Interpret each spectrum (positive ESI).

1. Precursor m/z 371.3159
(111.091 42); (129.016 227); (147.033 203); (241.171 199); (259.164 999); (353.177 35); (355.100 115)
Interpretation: Ion formula C22H43O4+; adduct and structure open. This scan alone may not settle the call. Much of the strong signal is not assigned to this ion. tR 1.3 min.

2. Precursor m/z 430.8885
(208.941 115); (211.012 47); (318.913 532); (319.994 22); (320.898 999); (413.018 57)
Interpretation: Reads as inorganic or metal-containing ion. Confidence 0.65. tR 1.2 min.

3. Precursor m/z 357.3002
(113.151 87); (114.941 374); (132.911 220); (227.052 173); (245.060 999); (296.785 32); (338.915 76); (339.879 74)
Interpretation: Ion formula C21H41O4+; adduct and structure open. This scan alone may not settle the call. Much of the strong signal is not assigned to this ion. tR 1.2 min.

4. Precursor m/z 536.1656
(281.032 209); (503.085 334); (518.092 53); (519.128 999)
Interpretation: Reads as siloxane background ion. This scan alone may not settle the call. Confidence 0.93. tR 1.5 min.

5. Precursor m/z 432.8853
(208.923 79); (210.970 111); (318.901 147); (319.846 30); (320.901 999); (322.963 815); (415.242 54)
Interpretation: Reads as inorganic or metal-containing ion. Confidence 0.65. tR 1.3 min.

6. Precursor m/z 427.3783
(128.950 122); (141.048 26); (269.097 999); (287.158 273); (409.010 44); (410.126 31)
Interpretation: Ion formula C26H51O4+; adduct and structure open. This scan alone may not settle the call. Much of the strong signal is not assigned to this ion. tR 1.3 min.

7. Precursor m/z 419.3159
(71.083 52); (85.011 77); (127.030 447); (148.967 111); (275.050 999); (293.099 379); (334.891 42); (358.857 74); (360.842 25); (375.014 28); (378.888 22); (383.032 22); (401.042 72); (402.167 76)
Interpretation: Ion formula probably C26H43O4+. This scan alone may not settle the call. Much of the strong signal is not assigned to this ion. tR 1.3 min.

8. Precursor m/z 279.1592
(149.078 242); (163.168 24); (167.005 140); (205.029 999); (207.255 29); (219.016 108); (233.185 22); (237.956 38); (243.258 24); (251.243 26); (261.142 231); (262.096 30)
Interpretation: Ion formula probably C16H23O4+. This scan alone may not settle the call. Much of the strong signal is not assigned to this ion. tR 1.4 min.

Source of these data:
Species: Homo sapiens
Instrument: LTQ Orbitrap Velos
Strain: Calu-3
Method: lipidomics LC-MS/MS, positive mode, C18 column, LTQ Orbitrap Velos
Treatment: mock infection
Time: 7 h
Material: cultured lung cells, lipid extract
Extract: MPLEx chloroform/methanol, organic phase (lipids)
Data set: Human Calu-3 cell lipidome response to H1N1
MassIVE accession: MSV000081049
